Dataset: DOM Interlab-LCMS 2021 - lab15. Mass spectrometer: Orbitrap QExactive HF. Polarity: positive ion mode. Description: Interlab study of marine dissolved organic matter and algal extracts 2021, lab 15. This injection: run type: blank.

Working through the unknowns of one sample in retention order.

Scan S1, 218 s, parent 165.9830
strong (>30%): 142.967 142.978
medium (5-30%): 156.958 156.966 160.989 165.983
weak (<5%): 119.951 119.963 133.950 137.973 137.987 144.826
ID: Likely inorganic or metal-containing ion.

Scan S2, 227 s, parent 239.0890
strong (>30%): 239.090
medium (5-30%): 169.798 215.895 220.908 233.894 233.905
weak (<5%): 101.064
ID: Likely inorganic or metal-containing ion. A better scan would help confirm this.

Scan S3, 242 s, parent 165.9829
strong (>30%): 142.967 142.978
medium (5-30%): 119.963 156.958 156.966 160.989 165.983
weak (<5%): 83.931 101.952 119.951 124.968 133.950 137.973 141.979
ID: Likely inorganic or metal-containing ion.

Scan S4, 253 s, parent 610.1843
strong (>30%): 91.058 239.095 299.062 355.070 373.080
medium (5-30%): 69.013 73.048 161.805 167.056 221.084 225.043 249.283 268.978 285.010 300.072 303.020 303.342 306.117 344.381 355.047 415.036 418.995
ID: Likely siloxane background ion.

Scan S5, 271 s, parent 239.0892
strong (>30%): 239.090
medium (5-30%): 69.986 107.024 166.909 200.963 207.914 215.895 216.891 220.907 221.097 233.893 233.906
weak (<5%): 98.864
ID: Best ion formula, uncertain: C10H16NaO5+. This ion alone may not settle the call.

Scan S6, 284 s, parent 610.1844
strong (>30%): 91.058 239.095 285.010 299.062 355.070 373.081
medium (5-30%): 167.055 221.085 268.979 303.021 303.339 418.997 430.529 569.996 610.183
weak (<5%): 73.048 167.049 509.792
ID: Likely siloxane background ion.

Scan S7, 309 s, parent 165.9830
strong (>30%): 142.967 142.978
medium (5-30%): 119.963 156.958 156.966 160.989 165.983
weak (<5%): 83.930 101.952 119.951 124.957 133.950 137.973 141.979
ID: Likely inorganic or metal-containing ion.

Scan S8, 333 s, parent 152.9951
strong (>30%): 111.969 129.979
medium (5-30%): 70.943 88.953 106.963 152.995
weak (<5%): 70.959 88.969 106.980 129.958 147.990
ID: Likely inorganic or metal-containing ion.

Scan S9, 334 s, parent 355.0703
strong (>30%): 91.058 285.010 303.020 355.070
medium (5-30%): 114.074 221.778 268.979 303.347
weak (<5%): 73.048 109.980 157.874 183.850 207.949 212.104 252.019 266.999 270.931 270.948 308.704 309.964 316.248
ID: Likely siloxane background ion.

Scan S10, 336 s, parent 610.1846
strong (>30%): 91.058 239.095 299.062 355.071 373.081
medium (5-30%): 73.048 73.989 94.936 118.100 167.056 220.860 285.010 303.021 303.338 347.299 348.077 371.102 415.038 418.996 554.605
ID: Likely siloxane background ion.

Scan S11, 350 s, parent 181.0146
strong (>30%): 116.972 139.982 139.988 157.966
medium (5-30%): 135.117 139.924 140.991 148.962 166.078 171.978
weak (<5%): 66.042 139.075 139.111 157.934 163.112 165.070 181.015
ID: Likely inorganic or metal-containing ion.

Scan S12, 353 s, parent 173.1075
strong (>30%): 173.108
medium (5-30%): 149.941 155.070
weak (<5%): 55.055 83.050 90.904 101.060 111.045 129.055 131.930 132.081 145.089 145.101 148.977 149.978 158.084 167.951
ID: Fragments with one fitting formula: 132.081 C9H10N+.

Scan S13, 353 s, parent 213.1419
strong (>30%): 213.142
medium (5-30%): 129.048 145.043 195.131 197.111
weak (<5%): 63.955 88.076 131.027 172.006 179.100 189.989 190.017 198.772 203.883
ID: Precursor loses H2O to 195.131.

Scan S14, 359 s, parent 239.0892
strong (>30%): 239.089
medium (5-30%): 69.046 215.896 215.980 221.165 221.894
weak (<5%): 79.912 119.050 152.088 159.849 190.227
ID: Best ion formula, uncertain: C10H16NaO5+. This ion alone may not settle the call.

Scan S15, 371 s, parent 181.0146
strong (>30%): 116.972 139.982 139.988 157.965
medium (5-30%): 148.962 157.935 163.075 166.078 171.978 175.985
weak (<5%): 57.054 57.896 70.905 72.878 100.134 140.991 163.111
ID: Likely inorganic or metal-containing ion.

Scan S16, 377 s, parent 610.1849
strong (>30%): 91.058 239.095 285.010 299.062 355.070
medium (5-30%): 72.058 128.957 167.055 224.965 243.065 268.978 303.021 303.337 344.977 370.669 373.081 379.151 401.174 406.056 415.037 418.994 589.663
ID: Likely siloxane background ion.

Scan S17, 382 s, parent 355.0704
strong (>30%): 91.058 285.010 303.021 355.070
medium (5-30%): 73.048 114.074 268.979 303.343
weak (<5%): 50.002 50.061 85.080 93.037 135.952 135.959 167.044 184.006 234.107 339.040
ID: Likely siloxane background ion.

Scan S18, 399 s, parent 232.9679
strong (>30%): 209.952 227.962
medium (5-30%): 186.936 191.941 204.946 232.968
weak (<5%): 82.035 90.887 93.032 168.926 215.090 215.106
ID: Likely inorganic or metal-containing ion.

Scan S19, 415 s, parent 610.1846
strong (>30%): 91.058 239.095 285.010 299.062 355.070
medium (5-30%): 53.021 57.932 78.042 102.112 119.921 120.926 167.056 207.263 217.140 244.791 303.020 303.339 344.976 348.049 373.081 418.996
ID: Likely siloxane background ion.

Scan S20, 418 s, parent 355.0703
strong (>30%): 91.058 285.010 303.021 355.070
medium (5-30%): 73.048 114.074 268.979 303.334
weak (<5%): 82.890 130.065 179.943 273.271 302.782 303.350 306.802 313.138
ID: Likely siloxane background ion.

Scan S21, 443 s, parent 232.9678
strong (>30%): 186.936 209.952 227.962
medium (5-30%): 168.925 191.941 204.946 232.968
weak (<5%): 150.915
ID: Likely inorganic or metal-containing ion.

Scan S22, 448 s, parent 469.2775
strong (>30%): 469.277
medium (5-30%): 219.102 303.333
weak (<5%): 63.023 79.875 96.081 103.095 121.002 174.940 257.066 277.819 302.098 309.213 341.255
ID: Fragments with one fitting formula: 96.081 C6H10N+, 63.023 C5H3+.
